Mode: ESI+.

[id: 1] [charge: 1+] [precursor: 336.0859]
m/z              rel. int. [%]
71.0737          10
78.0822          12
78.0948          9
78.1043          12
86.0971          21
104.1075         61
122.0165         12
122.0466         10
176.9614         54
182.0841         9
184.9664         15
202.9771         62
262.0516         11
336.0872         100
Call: By mass alone: 104.1075 C5H14NO+, 86.0971 C5H12N+. Commonly read as 104.1075 (choline), 86.0971 (leucine or isoleucine immonium), though other structures fit. Formula: undetermined. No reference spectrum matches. RT 663 s.

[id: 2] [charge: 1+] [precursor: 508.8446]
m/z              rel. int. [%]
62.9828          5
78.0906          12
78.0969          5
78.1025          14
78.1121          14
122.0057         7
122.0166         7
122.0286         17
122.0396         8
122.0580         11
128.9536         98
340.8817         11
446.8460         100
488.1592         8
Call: Reads as inorganic or metal-containing ion. RT 1494 s.

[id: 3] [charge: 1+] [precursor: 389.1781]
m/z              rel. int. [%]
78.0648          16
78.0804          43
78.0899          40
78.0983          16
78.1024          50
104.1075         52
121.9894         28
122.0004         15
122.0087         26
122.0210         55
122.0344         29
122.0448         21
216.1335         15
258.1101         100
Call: By mass alone: 104.1075 C5H14NO+. Commonly read as 104.1075 (choline), though other structures fit. Formula: undetermined. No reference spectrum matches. RT 657 s.

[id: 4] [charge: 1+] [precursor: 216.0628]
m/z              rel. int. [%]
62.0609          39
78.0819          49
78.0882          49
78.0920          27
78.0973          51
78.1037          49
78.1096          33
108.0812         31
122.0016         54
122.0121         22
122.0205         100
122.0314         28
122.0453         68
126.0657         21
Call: By mass alone: 108.0812 C7H10N+, 62.0609 C2H8NO+. Formula: undetermined. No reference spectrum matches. RT 728 s.

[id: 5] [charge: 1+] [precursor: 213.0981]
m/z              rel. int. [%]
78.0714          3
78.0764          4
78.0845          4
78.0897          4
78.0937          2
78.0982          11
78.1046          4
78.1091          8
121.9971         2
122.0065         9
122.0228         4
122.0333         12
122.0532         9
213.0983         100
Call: Tentative composition C7H18NO4S+. The selected precursor is its M+1 isotope peak. RT 1540 s.

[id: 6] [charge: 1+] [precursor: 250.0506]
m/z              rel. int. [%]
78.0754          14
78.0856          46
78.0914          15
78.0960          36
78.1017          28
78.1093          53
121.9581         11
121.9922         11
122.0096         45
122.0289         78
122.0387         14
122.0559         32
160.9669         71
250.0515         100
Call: Tentative composition C7H17KNO4S+. Another ion of the same compound would help confirm this. Much of the strong signal is not assigned to this ion. RT 1392 s.

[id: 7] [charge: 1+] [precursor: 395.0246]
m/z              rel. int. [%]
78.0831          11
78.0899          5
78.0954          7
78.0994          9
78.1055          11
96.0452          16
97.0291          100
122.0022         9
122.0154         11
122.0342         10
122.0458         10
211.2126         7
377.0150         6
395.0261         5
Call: By mass alone: 97.0291 C5H5O2+, 96.0452 C5H6NO+. Tentative formulas, best first: C13H11F3N2O7P+ 0.12. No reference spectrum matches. RT 844 s.

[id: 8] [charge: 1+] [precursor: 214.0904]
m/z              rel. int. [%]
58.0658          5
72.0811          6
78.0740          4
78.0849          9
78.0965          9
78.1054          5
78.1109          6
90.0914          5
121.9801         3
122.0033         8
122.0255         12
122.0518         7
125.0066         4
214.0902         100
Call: By mass alone: 90.0914 C4H12NO+, 72.0811 C4H10N+, 58.0658 C3H8N+. Formula: undetermined. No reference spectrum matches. RT 1710 s.

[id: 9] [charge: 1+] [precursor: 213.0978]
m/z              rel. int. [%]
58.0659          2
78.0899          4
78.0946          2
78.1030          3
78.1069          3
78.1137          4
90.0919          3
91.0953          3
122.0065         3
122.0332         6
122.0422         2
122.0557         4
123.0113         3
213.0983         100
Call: The ion is C7H18NO4S+. The selected precursor is its M+1 isotope peak. RT 1771 s.

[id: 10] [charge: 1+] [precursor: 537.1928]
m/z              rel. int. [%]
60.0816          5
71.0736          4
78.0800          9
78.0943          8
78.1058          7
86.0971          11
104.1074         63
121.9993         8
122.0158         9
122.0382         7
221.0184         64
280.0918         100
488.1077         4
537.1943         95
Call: By mass alone: 104.1074 C5H14NO+, 86.0971 C5H12N+. Commonly read as 104.1074 (choline), though other structures fit. Formula: undetermined. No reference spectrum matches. RT 657 s.

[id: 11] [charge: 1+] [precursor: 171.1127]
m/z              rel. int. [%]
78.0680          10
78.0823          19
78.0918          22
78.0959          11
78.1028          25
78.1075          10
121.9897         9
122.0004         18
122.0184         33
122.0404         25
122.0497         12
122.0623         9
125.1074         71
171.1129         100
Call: Likely formula C8H14N2O2 ([M+H]+, ion C8H15N2O2+). RT 946 s.

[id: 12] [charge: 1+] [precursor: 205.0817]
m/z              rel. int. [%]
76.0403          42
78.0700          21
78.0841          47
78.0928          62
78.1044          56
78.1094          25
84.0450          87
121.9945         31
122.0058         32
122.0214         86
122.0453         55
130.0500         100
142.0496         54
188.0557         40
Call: [M+H]+ of C7H12N2O5; best candidate, uncertain: Glutamylglycine, NC(CCC(=O)NCC(=O)O)C(=O)O. Likely class: Carboxylic acids and derivatives. RT 751 s.
Chance of each structure for C7H12N2O5 [M+H]+: 0.70 Glutamylglycine, NC(CCC(=O)NCC(=O)O)C(=O)O; 0.08 glycyl-glutamate, NCC(=O)NC(CCC(=O)O)C(=O)O; 0.22 none of these
Annotated peaks: m/z 76.0403 C2H6NO2+ loss of C5H7NO3; m/z 84.0450 C4H6NO+ loss of C3H7NO4; m/z 130.0500 C5H8NO3+ loss of C2H5NO2; m/z 188.0557 C7H10NO5+ loss of NH3

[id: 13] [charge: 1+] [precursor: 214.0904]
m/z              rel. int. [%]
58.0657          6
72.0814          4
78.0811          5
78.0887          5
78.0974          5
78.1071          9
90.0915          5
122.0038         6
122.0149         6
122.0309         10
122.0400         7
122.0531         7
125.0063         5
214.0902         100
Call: By mass alone: 90.0915 C4H12NO+, 72.0814 C4H10N+, 58.0657 C3H8N+. Formula: undetermined. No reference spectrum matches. RT 1786 s.

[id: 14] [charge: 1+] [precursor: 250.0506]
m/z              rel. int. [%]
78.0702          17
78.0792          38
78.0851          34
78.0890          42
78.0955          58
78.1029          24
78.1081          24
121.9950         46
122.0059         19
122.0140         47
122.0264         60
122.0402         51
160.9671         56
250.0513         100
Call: Tentative composition C7H17KNO4S+. Another ion of the same compound would help confirm this. RT 1315 s.

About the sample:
Source: Mus musculus
MS platform: Thermo Q Exactive HF hybrid Orbitrap
Treatment: DON (6-diazo-5-oxo-L-norleucine)
Material: cultured cells
This injection: chromatography: HILIC; SeQuant ZIC- pHILIC (150 x 2.1mm, 5um)
Study: Targeting Pancreatic Cancer Metabolic Dependencies through Glutamine Antagonism.
Repository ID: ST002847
